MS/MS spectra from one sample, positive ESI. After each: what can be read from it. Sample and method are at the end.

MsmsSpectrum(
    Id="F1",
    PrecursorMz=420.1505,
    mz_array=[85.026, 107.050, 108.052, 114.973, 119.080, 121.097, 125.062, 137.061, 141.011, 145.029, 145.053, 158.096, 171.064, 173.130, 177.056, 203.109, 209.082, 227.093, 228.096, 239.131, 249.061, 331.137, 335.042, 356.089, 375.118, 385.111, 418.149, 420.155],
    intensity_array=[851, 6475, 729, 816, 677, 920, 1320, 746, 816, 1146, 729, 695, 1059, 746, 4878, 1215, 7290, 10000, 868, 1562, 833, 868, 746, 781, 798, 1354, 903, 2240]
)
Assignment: Ion C17H26NO11+, likely [M+NH4]+ of C17H22O11; structure open. Estimated probability 0.85. tR 1.5 min.
Possible structures for C17H22O11 [M+NH4]+ (probability): COC(=O)C1=COC(OC2OC(C(=O)O)C(O)C(O)C2O)C2C(CO)=CCC12, p=0.42; none of these, p=0.58
Peaks: m/z 385.111 C17H21O10+ loss of H2O + NH3; m/z 331.137 C15H23O8+ loss of C2H3NO3; m/z 249.061 C9H13O8+; m/z 227.093 C11H15O5+; m/z 209.082 C11H13O4+; m/z 177.056 C10H9O3+; m/z 158.096 C11H12N+; m/z 145.029 C9H5O2+; m/z 137.061 C8H9O2+; m/z 107.050 C7H7O+

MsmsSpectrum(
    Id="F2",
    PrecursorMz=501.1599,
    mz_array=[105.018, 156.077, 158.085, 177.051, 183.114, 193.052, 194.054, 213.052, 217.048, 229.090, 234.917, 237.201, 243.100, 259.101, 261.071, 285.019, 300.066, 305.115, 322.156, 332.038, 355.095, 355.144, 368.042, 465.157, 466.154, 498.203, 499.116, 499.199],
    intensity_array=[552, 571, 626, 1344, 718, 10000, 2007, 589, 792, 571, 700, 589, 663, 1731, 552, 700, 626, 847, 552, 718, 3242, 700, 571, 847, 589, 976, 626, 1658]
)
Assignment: Composition C22H29O13+; not identified further. This scan alone may not settle the call. Some main peaks are unassigned, so the spectrum may be mixed. tR 1.7 min.

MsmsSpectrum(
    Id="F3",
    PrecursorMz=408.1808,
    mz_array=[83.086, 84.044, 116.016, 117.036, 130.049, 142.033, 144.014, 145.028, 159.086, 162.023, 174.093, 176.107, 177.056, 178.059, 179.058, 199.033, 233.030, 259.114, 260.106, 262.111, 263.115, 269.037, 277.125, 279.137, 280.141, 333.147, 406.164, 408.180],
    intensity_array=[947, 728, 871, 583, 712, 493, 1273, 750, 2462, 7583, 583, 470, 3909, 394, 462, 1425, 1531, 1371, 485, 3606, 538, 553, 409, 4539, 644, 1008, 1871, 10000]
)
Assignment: Tentatively CCCC(CCO)SCC(NC(=O)CCC(N)C(=O)O)C(=O)NCC(=O)O or a related isomer (C16H29N3O7S, [M+H]+). Likely class: Carboxylic acids and derivatives. Estimated probability 0.51. tR 1.7 min.
Possible structures for C16H29N3O7S [M+H]+ (probability): CCCC(CCO)SCC(NC(=O)CCC(N)C(=O)O)C(=O)NCC(=O)O, p=0.23; none of these, p=0.77
Peaks: m/z 408.180 precursor; m/z 333.147 C14H25N2O5S+ loss of C2H5NO2; m/z 279.137 C11H23N2O4S+; m/z 262.111 C11H20NO4S+; m/z 260.106 C10H18N3O3S+; m/z 199.033 C11H7N2S+; m/z 177.056 C10H9O3+; m/z 176.107 C11H14NO+; m/z 162.023 C5H8NO3S+; m/z 145.028 C9H5O2+; m/z 144.014 CH6NO7+; m/z 142.033 C6H8NOS+; m/z 130.049 C5H8NO3+; m/z 116.016 C4H6NOS+; m/z 84.044 C4H6NO+; m/z 83.086 C6H11+

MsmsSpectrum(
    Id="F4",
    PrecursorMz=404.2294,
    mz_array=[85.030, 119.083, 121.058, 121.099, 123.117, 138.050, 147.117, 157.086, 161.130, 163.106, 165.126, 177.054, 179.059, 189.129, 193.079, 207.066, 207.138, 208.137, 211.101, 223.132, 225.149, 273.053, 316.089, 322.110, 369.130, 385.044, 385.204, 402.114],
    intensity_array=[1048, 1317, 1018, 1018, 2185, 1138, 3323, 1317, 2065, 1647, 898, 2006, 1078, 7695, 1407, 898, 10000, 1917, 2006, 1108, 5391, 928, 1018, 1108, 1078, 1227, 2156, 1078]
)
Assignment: Best ion formula, uncertain: C19H34NO8+. Estimated probability 0.86. tR 1.8 min.
Peaks: m/z 225.149 C13H21O3+; m/z 223.132 C13H19O3+; m/z 207.138 C13H19O2+; m/z 207.066 C11H11O4+; m/z 189.129 C13H17O+; m/z 177.054 C10H9O3+; m/z 157.086 C8H13O3+; m/z 147.117 C11H15+; m/z 123.117 C9H15+

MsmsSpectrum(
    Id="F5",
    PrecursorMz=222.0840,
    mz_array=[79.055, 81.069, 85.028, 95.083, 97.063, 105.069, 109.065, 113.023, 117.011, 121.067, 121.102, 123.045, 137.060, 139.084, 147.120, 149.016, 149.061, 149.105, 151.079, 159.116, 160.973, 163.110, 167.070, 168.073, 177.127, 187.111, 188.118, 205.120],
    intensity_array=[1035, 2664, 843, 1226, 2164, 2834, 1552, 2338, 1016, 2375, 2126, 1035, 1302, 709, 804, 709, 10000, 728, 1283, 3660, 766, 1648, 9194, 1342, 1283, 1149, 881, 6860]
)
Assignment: No annotation. tR 1.8 min.

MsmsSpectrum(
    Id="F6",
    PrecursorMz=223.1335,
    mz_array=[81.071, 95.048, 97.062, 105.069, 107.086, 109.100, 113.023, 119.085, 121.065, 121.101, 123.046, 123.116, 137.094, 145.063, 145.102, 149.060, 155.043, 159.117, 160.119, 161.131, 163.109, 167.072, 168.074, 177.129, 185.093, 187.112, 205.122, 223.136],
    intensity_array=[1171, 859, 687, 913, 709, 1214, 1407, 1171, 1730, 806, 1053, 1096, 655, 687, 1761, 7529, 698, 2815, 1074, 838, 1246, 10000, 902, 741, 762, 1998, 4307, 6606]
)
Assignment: Losses from the precursor: H2O to 205.122, 2 H2O to 187.112, C4H8 to 167.072, CH2O2 + H2O to 159.117. Small ions: 145.102 C11H13+, 107.086 C8H11+, 81.071 C6H9+. tR 1.8 min.

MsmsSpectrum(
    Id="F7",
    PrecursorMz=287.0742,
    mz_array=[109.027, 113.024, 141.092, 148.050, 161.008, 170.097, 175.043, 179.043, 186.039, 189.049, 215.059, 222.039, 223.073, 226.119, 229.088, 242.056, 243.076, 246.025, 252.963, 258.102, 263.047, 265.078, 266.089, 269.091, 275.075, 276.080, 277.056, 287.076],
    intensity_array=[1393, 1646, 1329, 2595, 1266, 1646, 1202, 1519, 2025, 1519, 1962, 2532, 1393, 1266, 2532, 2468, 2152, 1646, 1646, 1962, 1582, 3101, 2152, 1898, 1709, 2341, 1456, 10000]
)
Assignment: Small ions: 113.024 C5H5O3+. tR 1.9 min.

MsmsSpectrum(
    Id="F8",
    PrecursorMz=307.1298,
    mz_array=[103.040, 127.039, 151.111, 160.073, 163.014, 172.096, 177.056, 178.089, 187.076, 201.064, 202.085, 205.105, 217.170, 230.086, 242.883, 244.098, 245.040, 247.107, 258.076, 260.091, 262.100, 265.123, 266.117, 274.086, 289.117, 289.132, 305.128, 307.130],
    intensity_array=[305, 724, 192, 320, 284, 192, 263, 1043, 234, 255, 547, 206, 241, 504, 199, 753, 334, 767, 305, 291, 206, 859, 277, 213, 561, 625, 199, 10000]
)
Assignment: Losses from the precursor: C5H7NO3 to 178.089. tR 2.0 min.

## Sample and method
Sample origin: Citrus sinensis
Acquired on: maXis 4G
Preparation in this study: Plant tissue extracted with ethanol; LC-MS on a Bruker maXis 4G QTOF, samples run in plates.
This injection: health: Sick; genotype: rootstock: Sour Orange; hlb disease rating: 4.5; strain: Parson Brown; material: Leaf
Data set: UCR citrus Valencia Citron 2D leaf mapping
